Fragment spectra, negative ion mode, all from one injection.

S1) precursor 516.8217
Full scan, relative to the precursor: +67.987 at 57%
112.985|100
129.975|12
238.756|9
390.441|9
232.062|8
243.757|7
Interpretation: Likely inorganic or metal-containing ion. RT 36.2 min. Energy setting: 30.

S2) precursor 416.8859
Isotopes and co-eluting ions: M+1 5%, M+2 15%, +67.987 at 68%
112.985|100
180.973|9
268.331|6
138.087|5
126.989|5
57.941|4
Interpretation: Likely inorganic or metal-containing ion. RT 36.3 min. Energy setting: 30.

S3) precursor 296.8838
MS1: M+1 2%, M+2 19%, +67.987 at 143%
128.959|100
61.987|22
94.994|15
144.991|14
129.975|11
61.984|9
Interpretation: Likely inorganic or metal-containing ion. RT 36.3 min. Energy setting: 30.

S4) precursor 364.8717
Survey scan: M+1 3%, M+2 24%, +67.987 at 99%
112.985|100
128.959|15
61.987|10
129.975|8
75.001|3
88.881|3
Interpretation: Likely inorganic or metal-containing ion. RT 36.3 min. Energy setting: 30.

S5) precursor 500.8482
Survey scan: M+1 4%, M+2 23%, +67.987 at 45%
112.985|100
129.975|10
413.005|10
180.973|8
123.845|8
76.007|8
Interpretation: Likely inorganic or metal-containing ion. RT 36.5 min. Energy setting: 30.

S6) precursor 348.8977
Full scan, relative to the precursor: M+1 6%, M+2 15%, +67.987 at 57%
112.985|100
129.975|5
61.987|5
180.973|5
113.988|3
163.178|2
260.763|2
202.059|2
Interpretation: Likely inorganic or metal-containing ion. RT 36.5 min. Energy setting: 30.

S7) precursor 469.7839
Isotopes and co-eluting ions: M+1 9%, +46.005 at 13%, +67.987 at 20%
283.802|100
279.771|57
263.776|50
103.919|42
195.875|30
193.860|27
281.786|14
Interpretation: Likely inorganic or metal-containing ion. RT 36.6 min. Energy setting: 30.

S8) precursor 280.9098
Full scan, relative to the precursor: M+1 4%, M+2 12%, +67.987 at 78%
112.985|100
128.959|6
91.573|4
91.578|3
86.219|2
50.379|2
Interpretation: Reads as salt cluster ion (C4H4O8NaK2-). RT 36.7 min. Energy setting: 30.

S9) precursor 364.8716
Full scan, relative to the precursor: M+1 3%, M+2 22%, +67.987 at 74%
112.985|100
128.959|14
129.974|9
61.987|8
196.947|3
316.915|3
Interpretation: Likely inorganic or metal-containing ion. RT 36.9 min. Energy setting: 30.

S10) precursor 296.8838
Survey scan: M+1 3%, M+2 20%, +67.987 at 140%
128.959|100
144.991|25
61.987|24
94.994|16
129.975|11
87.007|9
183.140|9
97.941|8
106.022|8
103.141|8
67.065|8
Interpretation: Likely inorganic or metal-containing ion. RT 36.9 min. Energy setting: 30.

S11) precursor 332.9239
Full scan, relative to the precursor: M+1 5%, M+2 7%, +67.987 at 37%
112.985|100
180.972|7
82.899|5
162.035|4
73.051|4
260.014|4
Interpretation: Likely inorganic or metal-containing ion. RT 36.9 min. Energy setting: 30.

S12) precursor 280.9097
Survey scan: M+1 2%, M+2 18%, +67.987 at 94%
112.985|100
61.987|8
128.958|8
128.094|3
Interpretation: Likely inorganic or metal-containing ion. RT 37.0 min. Energy setting: 30.

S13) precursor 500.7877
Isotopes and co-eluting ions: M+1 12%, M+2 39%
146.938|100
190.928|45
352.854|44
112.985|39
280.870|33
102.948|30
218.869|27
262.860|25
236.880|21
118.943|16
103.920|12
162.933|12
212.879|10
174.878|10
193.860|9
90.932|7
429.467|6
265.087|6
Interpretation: Likely inorganic or metal-containing ion. RT 37.0 min. Energy setting: 30.

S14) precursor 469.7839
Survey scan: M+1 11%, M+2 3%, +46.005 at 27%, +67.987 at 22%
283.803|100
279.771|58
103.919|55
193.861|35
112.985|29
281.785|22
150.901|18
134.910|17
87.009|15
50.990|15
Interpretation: Likely inorganic or metal-containing ion. RT 37.0 min. Energy setting: 30.

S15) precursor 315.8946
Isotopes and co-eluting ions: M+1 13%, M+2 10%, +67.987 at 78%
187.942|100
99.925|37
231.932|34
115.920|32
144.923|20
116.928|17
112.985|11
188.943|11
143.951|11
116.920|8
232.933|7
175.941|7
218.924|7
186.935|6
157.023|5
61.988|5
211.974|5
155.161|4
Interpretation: Likely inorganic or metal-containing ion. RT 37.0 min. Energy setting: 30.

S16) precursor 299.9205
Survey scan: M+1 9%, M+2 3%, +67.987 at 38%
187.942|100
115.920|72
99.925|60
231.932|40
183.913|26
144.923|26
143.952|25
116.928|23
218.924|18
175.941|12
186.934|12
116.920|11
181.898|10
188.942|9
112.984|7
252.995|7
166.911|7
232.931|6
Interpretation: Likely inorganic or metal-containing ion. RT 37.0 min. Energy setting: 30.

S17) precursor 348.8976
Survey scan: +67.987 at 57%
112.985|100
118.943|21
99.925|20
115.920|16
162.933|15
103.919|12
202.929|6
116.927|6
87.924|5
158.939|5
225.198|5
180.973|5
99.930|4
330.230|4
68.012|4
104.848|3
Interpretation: Likely inorganic or metal-containing ion. RT 37.1 min. Energy setting: 30.

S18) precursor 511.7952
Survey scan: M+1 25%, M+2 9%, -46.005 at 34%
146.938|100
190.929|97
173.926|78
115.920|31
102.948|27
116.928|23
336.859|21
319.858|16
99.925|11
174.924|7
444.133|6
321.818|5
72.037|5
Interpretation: Likely inorganic or metal-containing ion. RT 37.1 min. Energy setting: 30.

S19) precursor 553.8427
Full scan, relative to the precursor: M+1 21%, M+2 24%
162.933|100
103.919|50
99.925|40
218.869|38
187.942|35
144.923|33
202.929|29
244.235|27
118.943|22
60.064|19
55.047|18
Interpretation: Likely inorganic or metal-containing ion. RT 37.1 min. Energy setting: 30.

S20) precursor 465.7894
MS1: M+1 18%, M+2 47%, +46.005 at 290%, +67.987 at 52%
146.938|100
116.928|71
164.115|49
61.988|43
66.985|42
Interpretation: Likely inorganic or metal-containing ion. RT 37.1 min. Energy setting: 30.

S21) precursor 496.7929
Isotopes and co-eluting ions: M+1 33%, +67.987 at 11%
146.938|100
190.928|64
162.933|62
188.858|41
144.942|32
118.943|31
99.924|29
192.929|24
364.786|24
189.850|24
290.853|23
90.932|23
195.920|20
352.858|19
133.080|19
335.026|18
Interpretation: Likely inorganic or metal-containing ion. RT 37.1 min. Energy setting: 30.

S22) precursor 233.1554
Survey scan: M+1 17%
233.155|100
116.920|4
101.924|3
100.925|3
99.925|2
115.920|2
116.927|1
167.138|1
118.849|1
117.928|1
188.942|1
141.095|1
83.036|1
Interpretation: Likely inorganic or metal-containing ion. RT 37.1 min. Energy setting: 30.

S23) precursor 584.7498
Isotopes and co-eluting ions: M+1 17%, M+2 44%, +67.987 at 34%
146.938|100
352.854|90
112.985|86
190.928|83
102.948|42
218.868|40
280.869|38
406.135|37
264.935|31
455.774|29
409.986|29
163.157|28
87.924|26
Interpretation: Likely inorganic or metal-containing ion. RT 37.3 min. Energy setting: 30.

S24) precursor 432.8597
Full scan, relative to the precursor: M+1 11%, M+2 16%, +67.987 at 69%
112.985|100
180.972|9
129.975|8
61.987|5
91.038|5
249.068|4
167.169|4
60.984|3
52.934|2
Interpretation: Likely inorganic or metal-containing ion. RT 37.4 min. Energy setting: 30.

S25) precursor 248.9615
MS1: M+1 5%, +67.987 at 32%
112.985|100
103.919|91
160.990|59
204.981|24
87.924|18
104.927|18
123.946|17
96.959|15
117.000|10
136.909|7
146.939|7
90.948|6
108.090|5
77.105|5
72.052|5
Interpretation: Likely inorganic or metal-containing ion. RT 37.5 min. Energy setting: 30.

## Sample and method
Source given for the study: Reticulitermes speratus
Mass spectrometer: Q Exactive
Run details: tissue: King food; organism: Reticulitermes speratus; isolate: KF_MT548
